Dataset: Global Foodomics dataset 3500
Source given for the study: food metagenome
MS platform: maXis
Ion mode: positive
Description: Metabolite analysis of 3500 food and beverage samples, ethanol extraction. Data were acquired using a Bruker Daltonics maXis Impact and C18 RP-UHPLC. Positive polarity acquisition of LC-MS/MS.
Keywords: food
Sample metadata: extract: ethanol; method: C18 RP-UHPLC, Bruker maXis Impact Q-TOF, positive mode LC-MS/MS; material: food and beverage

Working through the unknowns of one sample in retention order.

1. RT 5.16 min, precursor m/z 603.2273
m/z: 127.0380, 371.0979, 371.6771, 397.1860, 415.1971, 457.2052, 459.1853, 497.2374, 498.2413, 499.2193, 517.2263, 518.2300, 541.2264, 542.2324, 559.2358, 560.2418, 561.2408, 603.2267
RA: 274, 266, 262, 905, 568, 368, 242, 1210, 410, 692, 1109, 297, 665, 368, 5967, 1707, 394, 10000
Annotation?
Tentative composition C25H40NaO15+.
Assigned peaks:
603.2267: C25H40NaO15+ (precursor)
559.2358: C24H40NaO13+ (CO2 lost)
541.2264: C24H38NaO12+ (CH2O3 lost)
517.2263: C22H38NaO12+ (C3H2O3 lost)
497.2374: C23H38NaO10+ (C2H2O5 lost)
457.2052: C20H34NaO10+ (C5H6O5 lost)
127.0380: C4H8NaO3+

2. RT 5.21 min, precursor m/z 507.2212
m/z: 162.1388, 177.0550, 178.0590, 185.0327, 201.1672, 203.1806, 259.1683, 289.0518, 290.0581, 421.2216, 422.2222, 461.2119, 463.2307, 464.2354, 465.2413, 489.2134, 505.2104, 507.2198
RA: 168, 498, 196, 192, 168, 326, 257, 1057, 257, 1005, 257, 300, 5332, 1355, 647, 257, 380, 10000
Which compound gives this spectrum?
Tentative composition C24H36NaO10+. This ion alone may not settle the call.
Assigned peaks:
507.2198: C24H36NaO10+ (precursor)
489.2134: C24H34NaO9+ (H2O lost)
463.2307: C23H36NaO8+ (CO2 lost)
421.2216: C21H34NaO7+ (C3H2O3 lost)
259.1683: C15H24NaO2+
203.1806: C15H23+
177.0550: C10H9O3+

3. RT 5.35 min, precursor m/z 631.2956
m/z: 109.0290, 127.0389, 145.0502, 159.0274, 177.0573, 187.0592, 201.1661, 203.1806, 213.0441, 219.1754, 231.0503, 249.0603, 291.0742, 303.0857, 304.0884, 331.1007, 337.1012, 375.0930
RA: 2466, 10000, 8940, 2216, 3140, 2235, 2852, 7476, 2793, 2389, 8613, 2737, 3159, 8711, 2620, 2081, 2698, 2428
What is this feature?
By mass alone: 109.0290 C6H5O2+.
